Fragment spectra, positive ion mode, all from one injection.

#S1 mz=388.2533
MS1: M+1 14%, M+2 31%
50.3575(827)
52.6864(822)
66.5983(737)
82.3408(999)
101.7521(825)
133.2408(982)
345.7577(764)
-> Tentative composition C16H38NO9+. A better scan would help confirm this. Some main peaks are unassigned, so the spectrum may be mixed. Retention 1154 s. Energy setting: 50.

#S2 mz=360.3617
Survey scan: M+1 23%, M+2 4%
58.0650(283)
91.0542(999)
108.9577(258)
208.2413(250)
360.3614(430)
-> Tentatively Cetalkonium, CCCCCCCCCCCCCCCC[N+](C)(C)Cc1ccccc1 or a related isomer (C25H46N, [M]+). Class: Benzene and substituted derivatives. Retention 1153 s. Energy setting: 50.
Possible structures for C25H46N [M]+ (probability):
- Cetalkonium, CCCCCCCCCCCCCCCC[N+](C)(C)Cc1ccccc1, p=0.58
- none of these, p=0.42
Annotated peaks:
- m/z 360.3614 C25H46N+ (precursor)
- m/z 91.0542 C7H7+
- m/z 58.0650 C3H8N+

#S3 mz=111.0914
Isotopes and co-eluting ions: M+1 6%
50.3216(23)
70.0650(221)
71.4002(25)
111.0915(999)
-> The ion is C6H11N2+. A better scan would help confirm this. Retention 1152 s. Energy setting: 50.
Annotated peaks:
- m/z 111.0915 C6H11N2+ (precursor)
- m/z 70.0650 C4H8N+ (loss of C2H3N)

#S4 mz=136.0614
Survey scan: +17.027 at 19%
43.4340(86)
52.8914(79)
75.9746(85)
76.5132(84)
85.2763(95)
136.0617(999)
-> Tentative composition C5H6N5+. A better scan would help confirm this. Retention 1155 s. Energy setting: 50.

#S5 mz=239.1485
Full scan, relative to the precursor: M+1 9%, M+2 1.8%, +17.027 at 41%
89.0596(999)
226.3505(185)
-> Tentatively pentaethylene glycol, OCCOCCOCCOCCOCCO (C10H22O6, [M+H]+). A better scan would help confirm this. Retention 1152 s. Energy setting: 50.
Possible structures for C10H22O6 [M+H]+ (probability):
- pentaethylene glycol, OCCOCCOCCOCCOCCO, p=0.55
- none of these, p=0.45
Annotated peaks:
- m/z 89.0596 C4H9O2+ (loss of C6H14O4)

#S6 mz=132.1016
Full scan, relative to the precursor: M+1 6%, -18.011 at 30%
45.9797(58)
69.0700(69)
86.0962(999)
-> Likely formula C6H13NO2 ([M+H]+, ion C6H14NO2+). Class: Carboxylic acids and derivatives. Retention 1152 s. Energy setting: 50.
Possible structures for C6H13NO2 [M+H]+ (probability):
- Leucine, CC(C)CC(N)C(=O)O, p=0.37
- Isoleucine, CCC(C)C(N)C(=O)O, p=0.07
- none of these, p=0.56
Annotated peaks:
- m/z 86.0962 C5H12N+ (loss of CH2O2)
- m/z 69.0700 C5H9+ (loss of CH5NO2)

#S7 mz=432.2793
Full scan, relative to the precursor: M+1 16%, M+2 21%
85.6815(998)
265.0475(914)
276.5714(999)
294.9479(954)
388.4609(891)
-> Tentative composition C18H42NO10+. A better scan would help confirm this. Some main peaks are unassigned, so the spectrum may be mixed. Retention 1154 s. Energy setting: 50.

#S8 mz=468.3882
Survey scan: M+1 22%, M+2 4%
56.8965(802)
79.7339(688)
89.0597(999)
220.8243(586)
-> Tentative composition C24H54NO7+. A better scan would help confirm this. Some main peaks are unassigned, so the spectrum may be mixed. Retention 1153 s. Energy setting: 50.

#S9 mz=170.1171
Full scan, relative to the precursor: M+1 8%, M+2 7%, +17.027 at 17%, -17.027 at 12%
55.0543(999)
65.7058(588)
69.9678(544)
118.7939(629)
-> The ion is C9H16NO2+. Some main peaks are unassigned, so the spectrum may be mixed. Retention 1155 s. Energy setting: 50.

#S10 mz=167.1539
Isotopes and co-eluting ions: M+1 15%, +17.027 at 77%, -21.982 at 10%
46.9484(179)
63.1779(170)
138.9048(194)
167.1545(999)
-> Tentative composition C10H19N2+. This ion alone may not settle the call. Retention 1152 s. Energy setting: 50.

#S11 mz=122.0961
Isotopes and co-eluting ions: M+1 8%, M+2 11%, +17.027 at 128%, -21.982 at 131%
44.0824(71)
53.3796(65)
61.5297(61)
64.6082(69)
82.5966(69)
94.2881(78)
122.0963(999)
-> The ion is C8H12N+. A better scan would help confirm this. Retention 1154 s. Energy setting: 50.

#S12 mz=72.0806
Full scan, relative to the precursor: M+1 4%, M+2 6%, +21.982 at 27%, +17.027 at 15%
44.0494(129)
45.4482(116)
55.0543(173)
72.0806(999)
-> Likely formula C4H9N ([M+H]+, ion C4H10N+). Retention 1152 s. Energy setting: 50.
Possible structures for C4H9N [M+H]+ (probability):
- Pyrrolidine, C1CCNC1, p=0.18
- butan-1-imine, CCCC=N, p=0.03
- none of these, p=0.79
Annotated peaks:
- m/z 72.0806 C4H10N+ (precursor)
- m/z 55.0543 C4H7+ (loss of NH3)
- m/z 44.0494 C2H6N+ (loss of C2H4)

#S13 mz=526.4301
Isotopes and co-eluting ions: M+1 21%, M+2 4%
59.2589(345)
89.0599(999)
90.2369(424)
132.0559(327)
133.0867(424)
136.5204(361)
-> Likely formula C27H56O8 ([M+NH4]+, ion C27H60NO8+). Retention 1152 s. Energy setting: 50.
Possible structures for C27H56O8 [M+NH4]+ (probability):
- CCCCCCCCCCCCCOCCOCCOCCOCCOCCOCCOCCO, p=0.09
- CCCCCCCOCCOCCOCCOCCOCCOCCOCCOCCCCCC, p=0.03
- none of these, p=0.88
Annotated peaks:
- m/z 132.0559 C9H8O+•

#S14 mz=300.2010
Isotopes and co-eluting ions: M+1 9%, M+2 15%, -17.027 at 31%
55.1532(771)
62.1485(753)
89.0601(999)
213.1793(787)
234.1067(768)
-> Tentative composition C12H30NO7+. This ion alone may not settle the call. Some main peaks are unassigned, so the spectrum may be mixed. Retention 1153 s. Energy setting: 50.

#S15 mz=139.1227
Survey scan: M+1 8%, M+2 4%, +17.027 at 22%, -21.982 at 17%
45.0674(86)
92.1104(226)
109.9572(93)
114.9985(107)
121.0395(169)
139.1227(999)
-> Tentative composition C8H15N2+. Retention 1152 s. Energy setting: 50.

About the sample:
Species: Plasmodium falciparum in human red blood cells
MS platform: Thermo Orbitrap Exploris 240
Strain: PfD7-GFP
Time: 12 h
Health: infected
Material: red blood cells
Treatment: vehicle (DMSO)
This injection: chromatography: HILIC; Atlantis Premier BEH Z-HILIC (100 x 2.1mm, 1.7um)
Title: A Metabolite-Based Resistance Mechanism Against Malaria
